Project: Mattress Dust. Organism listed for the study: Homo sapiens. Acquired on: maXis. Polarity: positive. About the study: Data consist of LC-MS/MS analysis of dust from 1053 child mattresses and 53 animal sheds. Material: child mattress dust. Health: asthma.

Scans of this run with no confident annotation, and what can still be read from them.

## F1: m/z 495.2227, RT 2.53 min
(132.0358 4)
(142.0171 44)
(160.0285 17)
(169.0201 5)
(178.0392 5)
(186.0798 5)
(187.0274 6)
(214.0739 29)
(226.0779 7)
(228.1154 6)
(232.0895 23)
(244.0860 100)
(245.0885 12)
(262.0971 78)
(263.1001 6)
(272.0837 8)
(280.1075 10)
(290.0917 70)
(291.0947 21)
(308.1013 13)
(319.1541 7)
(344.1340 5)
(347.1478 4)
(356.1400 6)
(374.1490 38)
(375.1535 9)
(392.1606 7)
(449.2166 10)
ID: Formula candidates: C26H31N4O6+ (score 0.09, explains 100%).

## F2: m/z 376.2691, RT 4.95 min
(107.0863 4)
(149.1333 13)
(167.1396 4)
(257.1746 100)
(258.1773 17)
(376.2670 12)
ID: Formula candidates: C19H38NO6+ (score 0.50, explains 72%). Fragments with one fitting formula: 149.1333 C11H17+.

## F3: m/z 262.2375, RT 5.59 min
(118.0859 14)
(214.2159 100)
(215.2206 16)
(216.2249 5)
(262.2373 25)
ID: Best ion formula, uncertain: C14H32NO3+. Estimated probability 0.69.
Annotated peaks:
- 262.2373 = precursor
- 214.2159 = C13H28NO+ (CH4O2 lost)
- 118.0859 = C5H12NO2+

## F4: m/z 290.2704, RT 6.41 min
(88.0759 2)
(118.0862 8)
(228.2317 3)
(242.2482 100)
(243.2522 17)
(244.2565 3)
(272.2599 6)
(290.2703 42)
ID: Likely formula C16H35NO3 ([M+H]+, ion C16H36NO3+). Class: Organonitrogen compounds. Estimated probability 0.81.
Ranked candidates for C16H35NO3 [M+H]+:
- N,N-bis(2-hydroxyethyl)dodecan-1-amine oxide, CCCCCCCCCCCC[N+]([O-])(CCO)CCO, p=0.46
- something else, p=0.54
Annotated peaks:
- 290.2703 = precursor
- 272.2599 = C16H34NO2+ (H2O lost)
- 242.2482 = C15H32NO+ (CH4O2 lost)
- 118.0862 = C5H12NO2+

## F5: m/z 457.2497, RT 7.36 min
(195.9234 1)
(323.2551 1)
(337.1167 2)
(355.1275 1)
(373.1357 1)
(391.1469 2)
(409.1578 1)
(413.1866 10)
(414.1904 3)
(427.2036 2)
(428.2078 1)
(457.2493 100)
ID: The ion is C29H33N2O3+. Class: Benzopyrans. Estimated probability 0.96.
Ranked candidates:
- CCN(CC)c1ccc2c(-c3ccccc3C(=O)OC)c3ccc(=[N+](CC)CC)cc-3oc2c1 as [M]+, p=0.21
- CCN(CC)c1ccc2c(c1)Oc1cc(C)c(N(CC)CC)cc1C21OC(=O)c2ccccc21 as [M+H]+, p=0.03
- something else, p=0.76
Annotated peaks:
- 457.2493 = precursor
- 427.2036 = C27H27N2O3+ (C2H6 lost)
- 413.1866 = C26H25N2O3+ (C3H8 lost)

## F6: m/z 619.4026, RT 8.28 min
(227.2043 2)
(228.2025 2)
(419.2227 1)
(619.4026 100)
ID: Best ion formula, uncertain: C30H60NaO11+. This scan alone may not settle the call.

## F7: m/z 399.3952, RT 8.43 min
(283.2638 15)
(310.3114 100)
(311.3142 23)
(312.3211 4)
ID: Tentatively CCCCCCCCCCCCCCCCC(=O)NCCC[N+](C)(C)CCO or a related isomer (C24H51N2O2, [M]+). Class: Fatty Acyls. Estimated probability 0.51.
Ranked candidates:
- 2-hydroxyethyl-dimethyl-[2-(octadecanoylamino)ethyl]azanium, CCCCCCCCCCCCCCCCCC(=O)NCC[N+](C)(C)CCO as [M]+, p=0.12
- CCCCCCCCCCCCCCCCC(=O)NCCC[N+](C)(C)CCO as [M]+, p=0.11
- N-[2-[ethyl(2-hydroxyethyl)amino]ethyl]octadecanamide, CCCCCCCCCCCCCCCCCC(=O)NCCN(CC)CCO as [M+H]+, p=0.03
- something else, p=0.74
Annotated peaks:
- 310.3114 = C20H40NO+ (C4H11NO lost)
- 283.2638 = C18H35O2+
